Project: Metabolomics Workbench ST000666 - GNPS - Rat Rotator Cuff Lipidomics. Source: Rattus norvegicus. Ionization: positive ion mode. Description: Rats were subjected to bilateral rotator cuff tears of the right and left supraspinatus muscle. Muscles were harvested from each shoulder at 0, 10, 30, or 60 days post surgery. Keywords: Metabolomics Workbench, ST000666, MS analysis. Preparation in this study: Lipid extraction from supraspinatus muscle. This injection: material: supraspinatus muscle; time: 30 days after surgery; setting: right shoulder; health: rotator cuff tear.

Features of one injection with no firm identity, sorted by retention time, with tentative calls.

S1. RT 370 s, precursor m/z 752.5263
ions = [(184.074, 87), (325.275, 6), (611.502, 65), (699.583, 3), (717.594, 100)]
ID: Ion formula probably C42H75NO8P+. A better scan would help confirm this.

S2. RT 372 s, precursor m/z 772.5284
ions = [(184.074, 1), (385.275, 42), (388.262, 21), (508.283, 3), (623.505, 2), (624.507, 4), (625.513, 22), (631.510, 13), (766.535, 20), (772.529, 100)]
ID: Tentatively the lipid PE O-40:9 (C45H74NO7P, [M+H]+). Confidence 0.68.
Peak formulas, by exact mass: 385.275 C25H37O3+ | 508.283 C27H43NO6P+ | 631.510 C43H67O3+ | 772.529 precursor

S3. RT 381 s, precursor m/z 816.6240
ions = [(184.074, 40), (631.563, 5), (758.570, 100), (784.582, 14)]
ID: Ion formula probably C44H87N3O8P+. This ion alone may not settle the call. Confidence 0.53.
Peak formulas, by exact mass: 184.074 C5H15NO4P+ | 758.570 C42H81NO8P+

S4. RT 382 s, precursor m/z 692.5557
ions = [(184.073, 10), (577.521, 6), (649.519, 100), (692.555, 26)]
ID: Tentatively the lipid PC O-30:0 (C38H78NO7P, [M+H]+). A better scan would help confirm this. Confidence 0.54.
Peak formulas, by exact mass: 184.073 C5H15NO4P+ | 577.521 C37H69O4+ | 649.519 C36H74O7P+ | 692.555 precursor

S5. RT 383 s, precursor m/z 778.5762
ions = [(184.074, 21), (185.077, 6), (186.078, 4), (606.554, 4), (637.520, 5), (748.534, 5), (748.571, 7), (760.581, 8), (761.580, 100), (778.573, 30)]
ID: Ion formula probably C45H81NO7P+. A better scan would help confirm this. Much of the strong signal is not assigned to this ion.

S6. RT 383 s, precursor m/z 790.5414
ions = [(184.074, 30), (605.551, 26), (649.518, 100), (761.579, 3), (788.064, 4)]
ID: Ion formula probably C45H77NO8P+.

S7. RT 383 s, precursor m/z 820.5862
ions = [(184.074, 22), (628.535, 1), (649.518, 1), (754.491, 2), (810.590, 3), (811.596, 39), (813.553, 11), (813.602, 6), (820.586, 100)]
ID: Ion formula probably C47H83NO8P+.

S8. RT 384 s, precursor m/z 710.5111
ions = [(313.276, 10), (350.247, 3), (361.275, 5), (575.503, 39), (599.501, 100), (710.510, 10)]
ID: Ion formula probably C40H73NO7P+. Likely class: Glycerophospholipids. A better scan would help confirm this. Confidence 0.85.
Peak formulas, by exact mass: 313.276 C19H37O3+ | 361.275 C23H37O3+ | 575.503 C37H67O4+ | 599.501 C39H67O4+ | 710.510 precursor

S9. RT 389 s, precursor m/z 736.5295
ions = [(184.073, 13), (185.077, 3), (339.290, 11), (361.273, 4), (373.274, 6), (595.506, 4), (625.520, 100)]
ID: Ion formula probably C42H75NO7P+. Confidence 0.61.
Peak formulas, by exact mass: 184.073 C5H15NO4P+ | 339.290 C21H39O3+ | 361.273 C23H37O3+ | 373.274 C24H37O3+ | 625.520 C41H69O4+

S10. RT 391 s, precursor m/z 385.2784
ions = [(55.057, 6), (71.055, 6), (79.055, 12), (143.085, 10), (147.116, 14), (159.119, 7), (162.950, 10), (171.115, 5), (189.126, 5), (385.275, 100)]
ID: By mass alone: 143.085 C11H11+. No confident formula. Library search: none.

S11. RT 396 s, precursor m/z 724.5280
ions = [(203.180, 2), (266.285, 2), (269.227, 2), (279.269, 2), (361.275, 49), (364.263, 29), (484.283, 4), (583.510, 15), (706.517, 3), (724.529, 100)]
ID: Tentatively the lipid PE O-36:5 (C41H74NO7P, [M+H]+). Confidence 0.59.
Peak formulas, by exact mass: 203.180 C15H23+ | 266.285 C18H36N+ | 361.275 C23H37O3+ | 484.283 C25H43NO6P+ | 583.510 C39H67O3+ | 706.517 C41H73NO6P+ | 724.529 precursor

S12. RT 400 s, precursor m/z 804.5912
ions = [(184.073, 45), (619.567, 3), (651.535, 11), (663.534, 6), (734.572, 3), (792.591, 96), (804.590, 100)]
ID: C47H83NO7P+; most likely C47H84NO8P as [M+H-H2O]+. No structure assigned. Likely class: Glycerophospholipids. A better scan would help confirm this. Confidence 0.76.
Peak formulas, by exact mass: 184.073 C5H15NO4P+ | 804.590 precursor

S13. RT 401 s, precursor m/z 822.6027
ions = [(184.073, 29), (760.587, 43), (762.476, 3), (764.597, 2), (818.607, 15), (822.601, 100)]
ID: Ion formula probably C47H85NO8P+.

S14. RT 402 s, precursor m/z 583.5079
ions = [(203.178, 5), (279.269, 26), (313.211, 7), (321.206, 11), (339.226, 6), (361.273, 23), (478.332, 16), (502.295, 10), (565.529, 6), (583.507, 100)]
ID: No confident formula. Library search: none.

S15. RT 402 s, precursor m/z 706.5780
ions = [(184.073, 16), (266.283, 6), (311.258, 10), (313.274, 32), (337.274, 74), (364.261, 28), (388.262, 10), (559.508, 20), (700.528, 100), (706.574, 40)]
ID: Ion formula probably C39H81NO7P+. Likely class: Glycerophospholipids. Confidence 0.78.
Peak formulas, by exact mass: 184.073 C5H15NO4P+ | 266.283 C18H36N+ | 311.258 C19H35O3+ | 313.274 C19H37O3+ | 337.274 C21H37O3+ | 364.261 C18H39NO4P+ | 559.508 C37H67O3+ | 706.574 precursor

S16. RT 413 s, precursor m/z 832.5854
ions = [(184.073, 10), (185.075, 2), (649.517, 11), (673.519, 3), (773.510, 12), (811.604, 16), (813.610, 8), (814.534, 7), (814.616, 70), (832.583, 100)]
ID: Ion formula probably C46H84NNaO8P+. A better scan would help confirm this.

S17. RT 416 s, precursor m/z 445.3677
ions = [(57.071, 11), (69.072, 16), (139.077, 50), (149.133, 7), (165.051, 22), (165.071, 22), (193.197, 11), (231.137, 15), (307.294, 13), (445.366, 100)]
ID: The ion is C29H49O3+. A better scan would help confirm this.

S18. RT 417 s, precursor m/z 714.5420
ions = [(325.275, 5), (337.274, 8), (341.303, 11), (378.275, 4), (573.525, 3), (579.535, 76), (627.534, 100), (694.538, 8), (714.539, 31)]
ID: C40H77NO7P+; most likely C40H76NO7P as [M+H]+. No structure assigned. Likely class: Glycerophospholipids. A better scan would help confirm this. Confidence 0.77.
Peak formulas, by exact mass: 325.275 C20H37O3+ | 337.274 C21H37O3+ | 378.275 C19H41NO4P+ | 579.535 C37H71O4+ | 714.539 precursor

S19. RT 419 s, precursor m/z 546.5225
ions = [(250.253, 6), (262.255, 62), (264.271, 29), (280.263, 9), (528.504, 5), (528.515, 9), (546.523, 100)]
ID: Tentatively the lipid Cer 36:2;O2 (C36H69NO3, [M+H-H2O]+). Confidence 0.62.
Peak formulas, by exact mass: 250.253 C17H32N+ | 262.255 C18H32N+ | 280.263 C18H34NO+ | 528.515 C36H66NO+ | 546.523 precursor

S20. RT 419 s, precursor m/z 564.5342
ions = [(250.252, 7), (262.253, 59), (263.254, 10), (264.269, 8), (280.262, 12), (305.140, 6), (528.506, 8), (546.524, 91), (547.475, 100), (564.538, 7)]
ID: The ion is C36H70NO3+. Confidence 1.00.
Peak formulas, by exact mass: 250.252 C17H32N+ | 262.253 C18H32N+ | 264.269 C18H34N+ | 546.524 C36H68NO2+ | 564.538 precursor

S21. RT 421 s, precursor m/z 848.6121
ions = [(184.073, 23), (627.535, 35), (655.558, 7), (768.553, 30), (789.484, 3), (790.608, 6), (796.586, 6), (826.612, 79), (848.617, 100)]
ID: Ion formula probably C49H87NO8P+. Likely class: Glycerophospholipids. A better scan would help confirm this. Confidence 0.83.
Peak formulas, by exact mass: 184.073 C5H15NO4P+ | 627.535 C41H71O4+ | 768.553 C43H79NO8P+ | 790.608 C47H85NO6P+ | 796.586 C45H83NO8P+ | 848.617 precursor

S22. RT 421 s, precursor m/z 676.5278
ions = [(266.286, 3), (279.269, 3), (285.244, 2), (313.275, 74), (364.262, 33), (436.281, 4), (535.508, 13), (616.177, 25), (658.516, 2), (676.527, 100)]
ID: Tentatively the lipid PE O-32:1 (C37H74NO7P, [M+H]+). Confidence 0.61.
Peak formulas, by exact mass: 313.275 C19H37O3+ | 364.262 C18H39NO4P+ | 436.281 C21H43NO6P+ | 535.508 C35H67O3+ | 676.527 precursor

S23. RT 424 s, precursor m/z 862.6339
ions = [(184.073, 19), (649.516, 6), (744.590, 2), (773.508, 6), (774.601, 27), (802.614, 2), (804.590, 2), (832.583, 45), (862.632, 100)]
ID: Likely the lipid PC 42:6 (C50H88NO8P, [M+H]+). Confidence 0.80.
Peak formulas, by exact mass: 184.073 C5H15NO4P+ | 649.516 C36H74O7P+ | 802.614 C48H85NO6P+ | 832.583 C48H83NO8P+ | 862.632 precursor

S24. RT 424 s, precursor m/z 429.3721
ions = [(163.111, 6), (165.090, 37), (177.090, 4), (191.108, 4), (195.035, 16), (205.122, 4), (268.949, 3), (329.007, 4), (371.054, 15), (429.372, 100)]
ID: C29H49O2+; most likely C29H48O2 as [M+H]+. No structure assigned. Likely class: Prenol lipids. Confidence 0.80.
Structure candidates for C29H48O2 [M+H]+, most likely first: 25% Cc1c(C)c2c(c(C)c1O)CCC(C)(C=CCC(C)CCCC(C)CCCC(C)C)O2 | 3% C=C(C)C(CCC(C)CCCC(C)C)CCC1(C)CCc2c(C)c(O)c(C)c(C)c2O1 | 72% other
Peak formulas, by exact mass: 163.111 C11H15O+ | 165.090 C10H13O2+ | 177.090 C11H13O2+ | 191.108 C12H15O2+ | 205.122 C13H17O2+ | 429.372 precursor

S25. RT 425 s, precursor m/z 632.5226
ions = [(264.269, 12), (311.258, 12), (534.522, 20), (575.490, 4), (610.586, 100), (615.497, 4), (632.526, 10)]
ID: Ion formula probably C39H70NO5+. A better scan would help confirm this. Much of the strong signal is not assigned to this ion.

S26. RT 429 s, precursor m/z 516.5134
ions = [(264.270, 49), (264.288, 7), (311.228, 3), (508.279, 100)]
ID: Ion formula probably C35H66NO+. Much of the strong signal is not assigned to this ion.

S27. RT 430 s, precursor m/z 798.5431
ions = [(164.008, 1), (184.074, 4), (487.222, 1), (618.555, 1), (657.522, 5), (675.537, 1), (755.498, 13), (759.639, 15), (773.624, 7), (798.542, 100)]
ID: Ion formula probably C47H77NO7P+. A better scan would help confirm this.

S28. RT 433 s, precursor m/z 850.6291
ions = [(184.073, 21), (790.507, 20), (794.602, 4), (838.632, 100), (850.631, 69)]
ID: Ion formula probably C49H89NO8P+.
Peak formulas, by exact mass: 184.073 C5H15NO4P+ | 850.631 precursor

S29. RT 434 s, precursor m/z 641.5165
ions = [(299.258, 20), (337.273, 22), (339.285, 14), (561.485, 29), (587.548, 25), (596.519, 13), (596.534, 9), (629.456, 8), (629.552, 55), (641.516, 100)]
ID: Ion formula probably C41H69O5+. A better scan would help confirm this.

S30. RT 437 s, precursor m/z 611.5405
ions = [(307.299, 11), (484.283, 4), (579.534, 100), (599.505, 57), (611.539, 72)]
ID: Likely inorganic or metal-containing ion. Confidence 0.80.

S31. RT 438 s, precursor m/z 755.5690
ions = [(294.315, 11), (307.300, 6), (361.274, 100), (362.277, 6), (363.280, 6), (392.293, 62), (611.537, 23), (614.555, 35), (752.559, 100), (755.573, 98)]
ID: Ion formula probably C42H80N2O7P+. Confidence 0.86.
Peak formulas, by exact mass: 294.315 C20H40N+ | 307.300 C21H39O+ | 361.274 C23H37O3+ | 755.573 precursor

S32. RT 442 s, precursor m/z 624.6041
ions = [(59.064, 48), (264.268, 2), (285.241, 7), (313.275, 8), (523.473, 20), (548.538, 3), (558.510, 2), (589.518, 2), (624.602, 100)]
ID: Likely inorganic or metal-containing ion. A better scan would help confirm this. Confidence 0.78.

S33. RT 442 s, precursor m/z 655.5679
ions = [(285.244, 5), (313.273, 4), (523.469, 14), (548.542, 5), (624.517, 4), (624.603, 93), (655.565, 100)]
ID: Likely inorganic or metal-containing ion. Confidence 0.80.

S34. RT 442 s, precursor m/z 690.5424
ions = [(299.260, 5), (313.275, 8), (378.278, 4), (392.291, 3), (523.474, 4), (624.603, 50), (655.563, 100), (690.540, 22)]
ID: The ion is C38H77NO7P+. Much of the strong signal is not assigned to this ion.
